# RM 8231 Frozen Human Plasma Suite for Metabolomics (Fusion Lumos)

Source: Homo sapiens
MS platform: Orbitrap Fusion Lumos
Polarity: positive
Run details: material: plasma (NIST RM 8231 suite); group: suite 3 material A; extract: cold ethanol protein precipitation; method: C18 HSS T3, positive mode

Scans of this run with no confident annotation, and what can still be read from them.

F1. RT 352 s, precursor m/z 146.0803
strong (>30%): 55.0538 [C4H7+ (C2H5NO3 lost)] 83.0848 100.0749 [C5H10NO+ (CH2O2 lost)] 100.1112 118.0642
medium (5-30%): 56.0490 [C3H6N+ (C3H6O3 lost)] 56.9643 81.0328 [C5H5O+ (CH7NO2 lost)] 82.0644 [C5H8N+ (CH2O2 + H2O lost)] 91.0534 100.0466 101.0224 [C4H5O3+ (C2H7N lost)] 128.0696 [C6H10NO2+ (H2O lost)] 146.0802 [precursor]
-> Ion formula C6H12NO3+; adduct and structure open. A better scan would help confirm this. (p = 0.98)

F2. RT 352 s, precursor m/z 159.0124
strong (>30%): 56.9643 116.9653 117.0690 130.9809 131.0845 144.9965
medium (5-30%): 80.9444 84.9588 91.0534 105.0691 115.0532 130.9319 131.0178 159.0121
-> Mass differences fit CO to 131.0178, C2H4 to 130.9809, C3H6 to 116.9653. No confident formula. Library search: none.

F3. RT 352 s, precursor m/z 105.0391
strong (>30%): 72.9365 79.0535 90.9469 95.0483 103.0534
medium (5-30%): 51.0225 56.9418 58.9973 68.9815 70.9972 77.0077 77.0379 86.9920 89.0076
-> Mass differences fit C2H4 to 77.0077, C2H6O to 58.9973. No confident formula. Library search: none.

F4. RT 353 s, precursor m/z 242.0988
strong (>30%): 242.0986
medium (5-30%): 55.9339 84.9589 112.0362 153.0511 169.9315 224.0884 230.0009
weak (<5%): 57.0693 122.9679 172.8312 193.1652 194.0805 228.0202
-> [M+Na]+ of C9H17NO5, probably pantothenic acid, CC(C)(CO)C(O)C(=O)NCCC(=O)O.

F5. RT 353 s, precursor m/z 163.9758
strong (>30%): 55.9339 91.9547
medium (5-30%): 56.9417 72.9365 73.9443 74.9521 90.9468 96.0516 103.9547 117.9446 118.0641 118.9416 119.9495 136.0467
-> Likely inorganic or metal-containing ion. (p = 0.80)

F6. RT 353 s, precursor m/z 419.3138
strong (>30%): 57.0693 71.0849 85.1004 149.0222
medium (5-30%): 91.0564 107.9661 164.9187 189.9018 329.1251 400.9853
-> Candidate ion formulas, none certain: C26H43O4+ 0.80. Top candidate: [M+H]+ of C26H42O4. Assuming C26H43O4+: main product ions: 149.0222 C8H5O3+, 85.1004 C6H13+, 71.0849 C5H11+, 57.0693 C4H9+. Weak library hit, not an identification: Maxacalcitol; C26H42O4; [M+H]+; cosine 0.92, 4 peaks.

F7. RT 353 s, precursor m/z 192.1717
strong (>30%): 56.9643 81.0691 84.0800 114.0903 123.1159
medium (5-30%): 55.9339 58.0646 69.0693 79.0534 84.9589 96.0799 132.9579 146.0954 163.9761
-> Low-mass fragments fit 84.0800 C5H10N+, 69.0693 C5H9+, 58.0646 C3H8N+. No confident formula. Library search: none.

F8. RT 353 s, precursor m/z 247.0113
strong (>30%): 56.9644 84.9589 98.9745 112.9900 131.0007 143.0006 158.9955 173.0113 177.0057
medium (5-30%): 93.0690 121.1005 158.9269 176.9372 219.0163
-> Reads as calcium adduct ion (CaC7H11O7+). (p = 0.58)

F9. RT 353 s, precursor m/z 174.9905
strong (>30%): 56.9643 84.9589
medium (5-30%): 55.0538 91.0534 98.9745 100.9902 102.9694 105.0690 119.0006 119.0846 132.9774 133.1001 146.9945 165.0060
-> Mass differences fit CO to 146.9945, C2H2O3 to 100.9902. No confident formula. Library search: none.

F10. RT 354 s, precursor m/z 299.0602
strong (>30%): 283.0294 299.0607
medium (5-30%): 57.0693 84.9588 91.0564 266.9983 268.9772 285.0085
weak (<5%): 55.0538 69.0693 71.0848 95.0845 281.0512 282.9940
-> Low-mass fragments fit 95.0845 C7H11+, 71.0848 C5H11+, 69.0693 C5H9+, 57.0693 C4H9+, 55.0538 C4H7+. No confident formula. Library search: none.

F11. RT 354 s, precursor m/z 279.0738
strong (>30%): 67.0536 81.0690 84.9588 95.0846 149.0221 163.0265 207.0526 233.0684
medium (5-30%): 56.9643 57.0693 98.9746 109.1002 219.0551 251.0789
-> Reads as calcium adduct ion (CaC9H19O7+). (p = 0.51)

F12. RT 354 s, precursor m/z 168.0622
strong (>30%): 92.0485 [C6H6N+ (H5NaO3 lost)] 93.0563 [C6H7N+•]
medium (5-30%): 56.9643 65.0378 [C5H5+] 70.0644 [C4H8N+ (C2H3NaO3 lost)] 96.0799 98.0591 [C5H8NO+ (CH3NaO2 lost)] 101.9489 110.0590 [C6H8NO+ (H3NaO2 lost)] 124.0746 142.0850 152.0697 153.0687
weak (<5%): 119.9593
-> Ion formula probably C6H11NNaO3+. (p = 0.76).
Candidates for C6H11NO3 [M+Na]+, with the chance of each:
  4-acetamidobutanoate, CC(=O)NCCCC(=O)O (11%)
  O=C(O)C1CCC(O)CN1 (3%)
  something else (86%)

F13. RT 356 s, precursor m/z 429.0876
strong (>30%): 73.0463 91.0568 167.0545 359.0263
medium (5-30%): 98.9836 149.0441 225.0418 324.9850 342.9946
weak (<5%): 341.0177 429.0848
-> Likely siloxane background ion. (p = 0.95)

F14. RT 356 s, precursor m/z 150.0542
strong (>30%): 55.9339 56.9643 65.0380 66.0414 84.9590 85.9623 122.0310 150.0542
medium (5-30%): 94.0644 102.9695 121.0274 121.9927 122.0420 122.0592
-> Ion formula probably C8H8NO2+. Much of the strong signal is not assigned to this ion.

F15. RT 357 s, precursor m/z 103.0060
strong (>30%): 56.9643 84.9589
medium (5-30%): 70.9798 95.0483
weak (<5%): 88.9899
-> Likely inorganic or metal-containing ion. (p = 0.80)
